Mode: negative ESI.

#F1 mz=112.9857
# Top [> 50 %]
68.996 [CF3- (loss of CO2)]
# Mid [5–20 %]
71.944
# Low [≤ 5 %]
71.947
Ion C2F3O2-, likely [M-H]- of C2HF3O2; structure open. tR 1214 s. CE 37.
Candidates for C2HF3O2 [M-H]-, with the chance of each: Trifluoroacetic acid, O=C(O)C(F)(F)F 0.49; 2,2-difluoro-2-hydroxyacetyl fluoride, O=C(F)C(O)(F)F 0.05; 3,3,4-trifluorodioxetane, FC1OOC1(F)F 0.03; none of these 0.43

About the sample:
Species: Mus musculus
Acquired on: Thermo Q Exactive Plus Orbitrap
Genotype: GLS2 knockout
Material: primary hepatocytes
Time: 60 min after glutamine
Treatment: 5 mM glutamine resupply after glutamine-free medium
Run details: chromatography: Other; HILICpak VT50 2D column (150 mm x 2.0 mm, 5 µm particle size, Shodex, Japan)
Project: GLS2KO vs WT mouse hepatocytes
